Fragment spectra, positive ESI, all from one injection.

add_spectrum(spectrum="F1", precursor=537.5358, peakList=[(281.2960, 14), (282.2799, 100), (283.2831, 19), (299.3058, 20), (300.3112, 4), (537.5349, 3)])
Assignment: Tentatively N-[2-(hexadecanoylamino)ethyl]hexadecanamide, CCCCCCCCCCCCCCCC(=O)NCCNC(=O)CCCCCCCCCCCCCCC or a related isomer (C34H68N2O2, [M+H]+). Class: Fatty Acyls. (p = 0.68). Retention 685 s.
Fragment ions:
282.2799 = C18H36NO+
299.3058 = C18H39N2O+
537.5349 = C34H69N2O2+ precursor
Chance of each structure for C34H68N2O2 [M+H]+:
0.68 N-[2-(hexadecanoylamino)ethyl]hexadecanamide, CCCCCCCCCCCCCCCC(=O)NCCNC(=O)CCCCCCCCCCCCCCC
0.32 other

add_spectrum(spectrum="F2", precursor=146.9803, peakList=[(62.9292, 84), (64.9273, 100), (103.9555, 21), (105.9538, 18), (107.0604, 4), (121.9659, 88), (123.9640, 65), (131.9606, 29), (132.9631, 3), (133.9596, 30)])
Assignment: Reads as inorganic or metal-containing ion. (p = 0.80). Retention 692 s.

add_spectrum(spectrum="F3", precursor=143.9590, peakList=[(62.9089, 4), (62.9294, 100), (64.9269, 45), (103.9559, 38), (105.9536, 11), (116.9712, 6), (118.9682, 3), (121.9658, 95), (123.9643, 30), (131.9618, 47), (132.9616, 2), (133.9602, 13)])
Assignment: Reads as inorganic or metal-containing ion. (p = 0.80). Retention 697 s.

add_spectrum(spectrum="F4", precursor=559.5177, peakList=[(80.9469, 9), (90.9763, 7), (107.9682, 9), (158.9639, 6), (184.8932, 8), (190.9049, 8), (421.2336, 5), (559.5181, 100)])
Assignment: Reads as inorganic or metal-containing ion. (p = 0.80). Retention 719 s.

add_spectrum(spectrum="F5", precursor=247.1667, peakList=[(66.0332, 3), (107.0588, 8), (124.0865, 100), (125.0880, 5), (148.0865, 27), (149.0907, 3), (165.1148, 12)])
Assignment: Ion formula probably C12H19N6+. (p = 0.74). Retention 727 s.
Fragment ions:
124.0865 = C6H10N3+
148.0865 = C8H10N3+ (C4H9N3 lost)

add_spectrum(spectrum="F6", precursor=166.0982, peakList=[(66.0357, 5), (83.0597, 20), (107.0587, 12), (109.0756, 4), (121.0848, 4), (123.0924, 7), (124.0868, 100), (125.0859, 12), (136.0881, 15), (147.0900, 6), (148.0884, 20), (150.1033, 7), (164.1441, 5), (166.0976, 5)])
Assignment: C8H12N3O+; most likely C8H11N3O as [M+H]+. No structure assigned. A better scan would help confirm this. (p = 0.74). Retention 728 s.
Fragment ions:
83.0597 = C4H7N2+ (C4H5NO lost)
123.0924 = C7H11N2+ (HNCO lost)
124.0868 = C6H10N3+ (C2H2O lost)
166.0976 = C8H12N3O+ precursor

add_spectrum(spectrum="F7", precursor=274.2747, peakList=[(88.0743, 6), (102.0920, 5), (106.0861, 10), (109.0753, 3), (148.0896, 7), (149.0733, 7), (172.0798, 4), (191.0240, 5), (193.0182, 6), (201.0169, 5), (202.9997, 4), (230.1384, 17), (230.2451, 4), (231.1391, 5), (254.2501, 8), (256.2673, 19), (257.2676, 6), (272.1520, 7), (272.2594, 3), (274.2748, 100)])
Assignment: Composition C16H36NO2+; not identified further. A better scan would help confirm this. Retention 728 s.

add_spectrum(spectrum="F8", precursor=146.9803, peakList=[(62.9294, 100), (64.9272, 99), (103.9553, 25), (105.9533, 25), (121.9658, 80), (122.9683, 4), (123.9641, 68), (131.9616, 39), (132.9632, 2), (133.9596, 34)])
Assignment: Reads as inorganic or metal-containing ion. (p = 0.80). Retention 728 s.

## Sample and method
Organism or sample type: Acinonyx jubatus
Instrument: maXis
Material: feces
Health: healthy
Treatment: Special Beef diet
Data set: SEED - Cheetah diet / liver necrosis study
Tags: cheetah, liver, diet, food, fecal
Repository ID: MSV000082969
